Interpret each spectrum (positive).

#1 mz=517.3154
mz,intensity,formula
517.3145,100,C28H46NaO7+ precursor
345.1444,50,
81.0700,47,C6H9+
95.0856,39,C7H11+
180.1020,35,
152.1071,33,
346.1480,32,
191.0683,32,C9H12NaO3+
359.1592,30,
121.1014,28,C9H13+
85.0649,28,C5H9O+
484.2427,27,
93.0699,27,C7H9+
135.0806,26,C9H11O+
133.1014,25,C10H13+
119.0857,25,C9H11+
109.1014,24,C8H13+
107.0856,24,C8H11+
123.0806,24,C8H11O+
145.1015,23,C11H13+
83.0857,22,C6H11+
69.0702,21,C5H9+
149.0963,21,C10H13O+
147.1171,20,C11H15+
205.1208,20,C11H18NaO2+
79.0544,19,C6H7+
111.0807,18,C7H11O+
97.0649,16,C6H9O+
ID: Tentative composition C28H46NaO7+. Another ion of the same compound would help confirm this. Confidence 0.74. tR 4.1 min.

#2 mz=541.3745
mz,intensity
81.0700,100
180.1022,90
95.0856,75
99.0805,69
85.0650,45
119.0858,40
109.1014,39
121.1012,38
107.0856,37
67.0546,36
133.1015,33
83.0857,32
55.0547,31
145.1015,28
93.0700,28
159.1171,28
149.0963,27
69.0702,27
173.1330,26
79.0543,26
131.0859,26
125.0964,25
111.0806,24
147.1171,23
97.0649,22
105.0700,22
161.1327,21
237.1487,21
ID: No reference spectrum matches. No confident formula. Small ions: 173.1330 C13H17+, 161.1327 C12H17+, 159.1171 C12H15+, 149.0963 C10H13O+, 147.1171 C11H15+, 145.1015 C11H13+, 133.1015 C10H13+, 131.0859 C10H11+, 125.0964 C8H13O+, 121.1012 C9H13+, 119.0858 C9H11+, 111.0806 C7H11O+, 109.1014 C8H13+, 107.0856 C8H11+, 105.0700 C8H9+, 99.0805 C6H11O+, 97.0649 C6H9O+, 95.0856 C7H11+, 93.0700 C7H9+, 85.0650 C5H9O+, 83.0857 C6H11+, 81.0700 C6H9+, 79.0543 C6H7+, 69.0702 C5H9+, 67.0546 C5H7+, 55.0547 C4H7+. tR 4.0 min.

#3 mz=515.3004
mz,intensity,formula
515.2993,100,C30H43O7+ precursor
81.0701,93,C6H9+
95.0856,75,C7H11+
191.0682,62,
93.0699,51,C7H9+
260.1386,51,
107.0855,45,C8H11+
133.1014,44,C10H13+
85.0649,43,C5H9O+
67.0546,41,C5H7+
99.0804,39,C6H11O+
145.1016,38,C11H13+
189.0892,38,
109.1013,36,C8H13+
147.1170,35,C11H15+
119.0857,34,C9H11+
121.1012,33,C9H13+
159.1172,33,C12H15+
69.0701,32,C5H9+
135.0806,32,C9H11O+
149.0961,31,C10H13O+
131.0858,31,C10H11+
137.0964,31,C9H13O+
105.0700,30,C8H9+
97.0649,29,C6H9O+
109.0649,28,C7H9O+
79.0544,27,C6H7+
217.1208,27,
ID: Tentative composition C30H43O7+. Confidence 0.83. tR 4.2 min.

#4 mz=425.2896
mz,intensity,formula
408.2747,100,
81.0700,90,C6H9+
95.0856,52,C7H11+
137.0601,47,C8H9O2+
107.0857,41,C8H11+
109.1013,39,C8H13+
133.1015,36,C10H13+
93.0700,35,C7H9+
390.2634,33,
109.0650,33,C7H9O+
99.0805,32,C6H11O+
85.0649,32,C5H9O+
119.0858,32,C9H11+
67.0546,30,C5H7+
121.1014,28,C9H13+
145.1014,27,C11H13+
149.0962,26,C10H13O+
79.0544,25,C6H7+
101.0598,23,C5H9O2+
69.0702,22,C5H9+
159.1169,21,C12H15+
105.0700,21,C8H9+
147.1171,21,C11H15+
131.0859,19,C10H11+
55.0547,19,C4H7+
185.1329,18,C14H17+
353.2474,18,C24H33O2+ loss of H8O4
171.1170,18,C13H15+
ID: Ion C24H41O6+, likely [M+H]+ of C24H40O6; structure open. Confidence 0.86. tR 4.0 min.

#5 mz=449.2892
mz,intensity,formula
81.0700,100,C6H9+
95.0855,78,C7H11+
133.1014,72,C10H13+
109.1013,69,C8H13+
93.0699,57,C7H9+
121.1014,49,C9H13+
119.0856,48,C9H11+
107.0855,46,C8H11+
99.0805,44,C6H11O+
145.1015,42,C11H13+
131.0858,40,C10H11+
85.0649,40,C5H9O+
105.0699,39,C8H9+
67.0545,38,C5H7+
69.0702,38,C5H9+
137.0600,36,C8H9O2+
149.0963,33,C10H13O+
55.0547,32,C4H7+
97.0647,32,C6H9O+
135.1169,31,C10H15+
159.1167,31,C12H15+
135.0809,31,C9H11O+
83.0856,31,C6H11+
147.1169,31,C11H15+
109.0648,30,C7H9O+
125.0964,30,C8H13O+
79.0543,29,C6H7+
173.1328,29,C13H17+
ID: The ion is C26H41O6+. A better scan would help confirm this. Confidence 0.96. tR 4.1 min.

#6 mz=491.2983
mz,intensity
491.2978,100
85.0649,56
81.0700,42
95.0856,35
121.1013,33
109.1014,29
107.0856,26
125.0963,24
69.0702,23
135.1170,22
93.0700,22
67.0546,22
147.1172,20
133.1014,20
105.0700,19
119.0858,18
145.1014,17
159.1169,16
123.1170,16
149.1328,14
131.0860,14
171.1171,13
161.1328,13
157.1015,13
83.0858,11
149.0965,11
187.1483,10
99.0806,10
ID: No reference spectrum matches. Tentative formulas, best first: C28H43O7+ (100% of fragment height); C26H44NaO7+ (100% of fragment height). Small ions: 171.1171 C13H15+, 161.1328 C12H17+, 159.1169 C12H15+, 157.1015 C12H13+, 149.1328 C11H17+, 149.0965 C10H13O+, 147.1172 C11H15+, 145.1014 C11H13+, 135.1170 C10H15+, 133.1014 C10H13+, 131.0860 C10H11+, 125.0963 C8H13O+, 123.1170 C9H15+, 121.1013 C9H13+, 119.0858 C9H11+, 109.1014 C8H13+, 107.0856 C8H11+, 105.0700 C8H9+, 99.0806 C6H11O+, 95.0856 C7H11+, 93.0700 C7H9+, 85.0649 C5H9O+, 83.0858 C6H11+, 81.0700 C6H9+, 69.0702 C5H9+, 67.0546 C5H7+. tR 4.3 min.

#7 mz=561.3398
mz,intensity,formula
561.3404,100,C30H50NaO8+ precursor
180.1021,72,
81.0701,40,C6H9+
95.0856,28,C7H11+
107.0856,26,C8H11+
121.1013,24,C9H13+
83.0857,23,C6H11+
93.0699,23,C7H9+
125.0964,21,C8H13O+
109.1012,21,C8H13+
85.0649,21,C5H9O+
79.0544,20,C6H7+
99.0441,20,C5H7O2+
97.0650,20,C6H9O+
147.1171,19,C11H15+
133.1015,19,C10H13+
109.0650,18,C7H9O+
131.0859,17,C10H11+
123.0806,17,C8H11O+
145.1015,17,C11H13+
55.0547,17,C4H7+
69.0702,16,C5H9+
135.0808,15,C9H11O+
149.1328,15,C11H17+
323.1834,15,C16H28NaO5+
126.0917,15,
297.1674,15,C14H26NaO5+
105.0700,15,C8H9+
ID: Tentative composition C30H50NaO8+. The call may need more than this one scan. Confidence 0.57. tR 4.2 min.

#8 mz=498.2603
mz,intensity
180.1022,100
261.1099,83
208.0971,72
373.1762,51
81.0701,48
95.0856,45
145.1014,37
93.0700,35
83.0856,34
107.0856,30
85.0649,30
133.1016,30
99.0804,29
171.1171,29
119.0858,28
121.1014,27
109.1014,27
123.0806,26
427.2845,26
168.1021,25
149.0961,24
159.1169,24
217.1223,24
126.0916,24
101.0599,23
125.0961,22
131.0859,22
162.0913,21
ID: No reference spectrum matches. Tentative formulas, best first: C23H42NNaO7P+ (100% of fragment height); C25H41NO7P+ (96% of fragment height). Small ions: 171.1171 C13H15+, 159.1169 C12H15+, 149.0961 C10H13O+, 145.1014 C11H13+, 133.1016 C10H13+, 131.0859 C10H11+, 126.0916 C7H12NO+, 125.0961 C8H13O+, 123.0806 C8H11O+, 121.1014 C9H13+, 119.0858 C9H11+, 109.1014 C8H13+, 107.0856 C8H11+, 101.0599 C5H9O2+, 99.0804 C6H11O+, 95.0856 C7H11+, 93.0700 C7H9+, 85.0649 C5H9O+, 83.0856 C6H11+, 81.0701 C6H9+. tR 3.9 min.

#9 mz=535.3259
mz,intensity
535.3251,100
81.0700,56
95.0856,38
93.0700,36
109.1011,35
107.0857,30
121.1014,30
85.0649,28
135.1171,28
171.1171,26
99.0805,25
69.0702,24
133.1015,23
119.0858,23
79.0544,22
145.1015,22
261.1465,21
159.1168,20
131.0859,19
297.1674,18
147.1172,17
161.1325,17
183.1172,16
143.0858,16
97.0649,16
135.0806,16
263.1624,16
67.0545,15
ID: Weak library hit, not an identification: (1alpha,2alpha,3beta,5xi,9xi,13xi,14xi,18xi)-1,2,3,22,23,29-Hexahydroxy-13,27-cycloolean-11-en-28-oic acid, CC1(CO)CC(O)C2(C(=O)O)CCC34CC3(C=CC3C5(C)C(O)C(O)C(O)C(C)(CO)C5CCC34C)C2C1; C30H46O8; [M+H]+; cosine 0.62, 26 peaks. Tentative formulas, best first: C28H48NaO8+ (100% of fragment height). Small ions: 171.1171 C13H15+, 161.1325 C12H17+, 159.1168 C12H15+, 147.1172 C11H15+, 145.1015 C11H13+, 143.0858 C11H11+, 135.1171 C10H15+, 135.0806 C9H11O+, 133.1015 C10H13+, 131.0859 C10H11+, 121.1014 C9H13+, 119.0858 C9H11+, 109.1011 C8H13+, 107.0857 C8H11+, 99.0805 C6H11O+, 97.0649 C6H9O+, 95.0856 C7H11+, 93.0700 C7H9+, 85.0649 C5H9O+, 81.0700 C6H9+, 79.0544 C6H7+, 69.0702 C5H9+, 67.0545 C5H7+. tR 4.3 min.

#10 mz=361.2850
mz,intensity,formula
81.0700,100,C6H9+
95.0856,92,C7H11+
361.2853,92,C22H37N2O2+ precursor
72.0810,90,C4H10N+
109.1015,63,C8H13+
93.0699,60,C7H9+
301.1552,59,
121.1013,55,C9H13+
67.0546,55,C5H7+
125.0962,53,C8H13O+
289.1797,52,
123.0807,52,C8H11O+
291.1957,48,
69.0702,48,C5H9+
238.1076,48,
107.0856,47,C8H11+
165.0549,47,
133.1015,46,C10H13+
83.0857,45,C6H11+
71.0494,45,C4H7O+
290.1831,45,
131.0858,45,C10H11+
273.1849,44,C18H25O2+ loss of C4H12N2
309.2059,44,
55.0547,42,C4H7+
344.2591,41,C22H34NO2+ loss of NH3
151.0756,38,C9H11O2+
113.0598,38,C6H9O2+
ID: Tentative composition C22H37N2O2+. Confidence 0.59. tR 4.0 min.

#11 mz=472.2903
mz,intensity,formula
180.1022,100,C10H14NO2+
81.0700,59,C6H9+
95.0856,46,C7H11+
107.0856,45,C8H11+
145.1014,36,C11H13+
149.0963,36,C10H13O+
133.1015,35,C10H13+
121.1013,33,C9H13+
119.0857,30,C9H11+
131.0858,30,C10H11+
135.1171,28,C10H15+
93.0699,26,C7H9+
109.1014,26,C8H13+
105.0699,24,C8H9+
219.1378,24,C14H19O2+
71.0494,21,C4H7O+
159.1169,21,C12H15+
175.1122,21,C12H15O+
135.0807,21,C9H11O+
111.0443,19,C6H7O2+
85.0649,19,C5H9O+
67.0546,19,C5H7+
147.1171,19,C11H15+
69.0702,19,C5H9+
121.0651,19,C8H9O+
97.0649,18,C6H9O+
79.0545,18,C6H7+
157.1013,17,C12H13+
ID: Tentative composition C24H42NO8+. Confidence 0.78. tR 4.0 min.

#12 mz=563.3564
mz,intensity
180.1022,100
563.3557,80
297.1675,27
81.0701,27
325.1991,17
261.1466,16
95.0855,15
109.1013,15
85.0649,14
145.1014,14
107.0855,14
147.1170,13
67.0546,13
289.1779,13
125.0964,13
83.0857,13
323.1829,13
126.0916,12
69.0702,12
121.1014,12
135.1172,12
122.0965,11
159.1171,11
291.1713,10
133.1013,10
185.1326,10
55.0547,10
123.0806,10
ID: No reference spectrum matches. No confident formula. Small ions: 159.1171 C12H15+, 147.1170 C11H15+, 145.1014 C11H13+, 135.1172 C10H15+, 133.1013 C10H13+, 126.0916 C7H12NO+, 125.0964 C8H13O+, 123.0806 C8H11O+, 122.0965 C8H12N+, 121.1014 C9H13+, 109.1013 C8H13+, 107.0855 C8H11+, 95.0855 C7H11+, 85.0649 C5H9O+, 83.0857 C6H11+, 81.0701 C6H9+, 69.0702 C5H9+, 67.0546 C5H7+, 55.0547 C4H7+. tR 4.3 min.

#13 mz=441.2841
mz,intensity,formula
81.0700,100,C6H9+
95.0856,82,C7H11+
107.0856,76,C8H11+
133.1015,55,C10H13+
149.0963,54,C10H13O+
93.0699,49,C7H9+
85.0649,46,C5H9O+
121.1014,42,C9H13+
99.0805,40,C6H11O+
119.0857,39,C9H11+
83.0857,39,C6H11+
109.1013,36,C8H13+
55.0547,36,C4H7+
145.1013,35,C11H13+
105.0700,35,C8H9+
79.0544,34,C6H7+
159.1170,32,C12H15+
67.0546,32,C5H7+
147.1171,32,C11H15+
175.1121,31,C12H15O+
69.0702,30,C5H9+
111.0805,29,C7H11O+
135.1171,27,C10H15+
387.2525,27,C24H35O4+ loss of 3 H2O
161.1326,26,C12H17+
259.1692,26,
135.0807,25,C9H11O+
113.0962,24,C7H13O+
ID: Tentative composition C24H41O7+. Another ion of the same compound would help confirm this. Confidence 0.88. tR 4.0 min.

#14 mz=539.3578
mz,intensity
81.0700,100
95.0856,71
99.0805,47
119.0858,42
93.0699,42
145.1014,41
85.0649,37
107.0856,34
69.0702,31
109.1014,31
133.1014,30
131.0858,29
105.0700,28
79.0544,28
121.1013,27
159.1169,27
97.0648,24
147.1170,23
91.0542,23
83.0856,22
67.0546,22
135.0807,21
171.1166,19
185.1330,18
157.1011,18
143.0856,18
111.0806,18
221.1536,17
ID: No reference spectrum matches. Tentative formulas, best first: C30H51O8+ (100% of fragment height). Under C30H51O8+: main product ions: 221.1536 C14H21O2+, 185.1330 C14H17+, 171.1166 C13H15+, 159.1169 C12H15+, 157.1011 C12H13+, 147.1170 C11H15+, 145.1014 C11H13+, 143.0856 C11H11+, 135.0807 C9H11O+, 133.1014 C10H13+, 131.0858 C10H11+, 121.1013 C9H13+, 119.0858 C9H11+, 111.0806 C7H11O+, 109.1014 C8H13+, 107.0856 C8H11+, 105.0700 C8H9+, 99.0805 C6H11O+, 97.0648 C6H9O+, 95.0856 C7H11+, 93.0699 C7H9+, 91.0542 C7H7+, 85.0649 C5H9O+, 83.0856 C6H11+, 81.0700 C6H9+, 79.0544 C6H7+, 69.0702 C5H9+, 67.0546 C5H7+. tR 4.2 min.

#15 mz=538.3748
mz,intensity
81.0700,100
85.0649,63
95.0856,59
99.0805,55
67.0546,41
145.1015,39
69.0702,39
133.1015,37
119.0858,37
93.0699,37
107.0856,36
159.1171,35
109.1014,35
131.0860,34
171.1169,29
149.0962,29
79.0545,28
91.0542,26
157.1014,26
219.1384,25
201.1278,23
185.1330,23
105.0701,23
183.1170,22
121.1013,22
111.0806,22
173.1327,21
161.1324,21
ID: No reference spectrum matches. Tentative formulas, best first: C30H52NO7+ (100% of fragment height). If right, neutral C30H51NO7, [M+H]+. Under C30H52NO7+: peaks explained: 219.1384 C14H19O2+, 201.1278 C14H17O+, 185.1330 C14H17+, 183.1170 C14H15+, 173.1327 C13H17+, 171.1169 C13H15+, 161.1324 C12H17+, 159.1171 C12H15+, 157.1014 C12H13+, 149.0962 C10H13O+, 145.1015 C11H13+, 133.1015 C10H13+, 131.0860 C10H11+, 121.1013 C9H13+, 119.0858 C9H11+, 111.0806 C7H11O+, 109.1014 C8H13+, 107.0856 C8H11+, 105.0701 C8H9+, 99.0805 C6H11O+, 95.0856 C7H11+, 93.0699 C7H9+, 91.0542 C7H7+, 85.0649 C5H9O+, 81.0700 C6H9+, 79.0545 C6H7+, 69.0702 C5H9+, 67.0546 C5H7+. tR 4.4 min.

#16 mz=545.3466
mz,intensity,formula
545.3467,100,C32H49O7+ precursor
81.0700,34,C6H9+
95.0855,31,C7H11+
180.1024,29,
109.0650,25,C7H9O+
93.0699,23,C7H9+
219.1380,22,C14H19O2+
119.0857,21,C9H11+
107.0856,20,C8H11+
217.1220,20,C14H17O2+
253.1443,19,C14H21O4+
237.1488,18,C14H21O3+
121.1013,18,C9H13+
235.1330,18,C14H19O3+
151.1119,18,C10H15O+
69.0702,18,C5H9+
135.0808,17,C9H11O+
67.0546,17,C5H7+
99.0805,16,C6H11O+
99.0441,15,C5H7O2+
55.0547,15,C4H7+
105.0700,15,C8H9+
147.1172,14,C11H15+
109.1014,14,C8H13+
255.1598,14,C14H23O4+
97.0649,13,C6H9O+
79.0545,13,C6H7+
149.0963,13,C10H13O+
ID: Tentative composition C32H49O7+. A better scan would help confirm this. Confidence 0.76. tR 4.3 min.

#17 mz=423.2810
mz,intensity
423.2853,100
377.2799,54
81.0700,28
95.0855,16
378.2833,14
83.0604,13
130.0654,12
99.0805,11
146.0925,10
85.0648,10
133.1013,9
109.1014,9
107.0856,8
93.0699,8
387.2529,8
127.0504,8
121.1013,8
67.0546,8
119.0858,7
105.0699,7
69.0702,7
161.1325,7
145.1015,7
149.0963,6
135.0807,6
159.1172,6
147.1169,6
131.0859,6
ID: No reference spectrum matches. No confident formula. Small ions: 161.1325 C12H17+, 159.1172 C12H15+, 149.0963 C10H13O+, 147.1169 C11H15+, 146.0925 C5H12N3O2+, 145.1015 C11H13+, 135.0807 C9H11O+, 133.1013 C10H13+, 131.0859 C10H11+, 130.0654 C9H8N+, 127.0504 C5H7N2O2+, 121.1013 C9H13+, 119.0858 C9H11+, 109.1014 C8H13+, 107.0856 C8H11+, 105.0699 C8H9+, 99.0805 C6H11O+, 95.0855 C7H11+, 93.0699 C7H9+, 85.0648 C5H9O+, 83.0604 C4H7N2+, 81.0700 C6H9+, 69.0702 C5H9+, 67.0546 C5H7+. Commonly read as 130.0654 (indole methylene), though other structures fit. tR 4.3 min.

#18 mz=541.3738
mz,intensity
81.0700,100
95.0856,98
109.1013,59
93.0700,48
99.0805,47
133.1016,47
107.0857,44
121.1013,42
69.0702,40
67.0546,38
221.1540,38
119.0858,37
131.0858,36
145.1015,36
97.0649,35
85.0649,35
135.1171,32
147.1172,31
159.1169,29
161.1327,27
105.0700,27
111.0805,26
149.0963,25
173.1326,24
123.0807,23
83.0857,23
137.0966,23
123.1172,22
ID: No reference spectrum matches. Tentative formulas, best first: C30H53O8+ (100% of fragment height). If right, neutral C30H52O8, [M+H]+. Under C30H53O8+: main product ions: 221.1540 C14H21O2+, 173.1326 C13H17+, 161.1327 C12H17+, 159.1169 C12H15+, 149.0963 C10H13O+, 147.1172 C11H15+, 145.1015 C11H13+, 137.0966 C9H13O+, 135.1171 C10H15+, 133.1016 C10H13+, 131.0858 C10H11+, 123.1172 C9H15+, 123.0807 C8H11O+, 121.1013 C9H13+, 119.0858 C9H11+, 111.0805 C7H11O+, 109.1013 C8H13+, 107.0857 C8H11+, 105.0700 C8H9+, 99.0805 C6H11O+, 97.0649 C6H9O+, 95.0856 C7H11+, 93.0700 C7H9+, 85.0649 C5H9O+, 83.0857 C6H11+, 81.0700 C6H9+, 69.0702 C5H9+, 67.0546 C5H7+. tR 4.4 min.

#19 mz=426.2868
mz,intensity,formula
408.2745,100,C23H38NO5+ loss of H2O
136.1124,88,C9H14N+
109.1013,48,C8H13+
81.0700,47,C6H9+
390.2638,37,C23H36NO4+ loss of 2 H2O
259.1805,35,
107.0856,29,C8H11+
95.0856,28,C7H11+
93.0699,26,C7H9+
85.0649,25,C5H9O+
133.1015,25,C10H13+
67.0546,25,C5H7+
409.2780,24,
303.1707,24,
121.1014,21,C9H13+
119.0857,21,C9H11+
100.0757,19,C5H10NO+
79.0544,19,C6H7+
137.0601,18,C8H9O2+
131.0858,18,C10H11+
145.1014,17,C11H13+
69.0702,17,C5H9+
426.2847,17,C23H40NO6+ precursor
99.0805,16,C6H11O+
105.0700,16,C8H9+
109.0650,15,C7H9O+
149.0963,14,C10H13O+
372.2553,14,C23H34NO3+ loss of 3 H2O
ID: Ion C23H40NO6+, likely [M+H]+ of C23H39NO6; structure open. Confidence 0.77. tR 4.0 min.
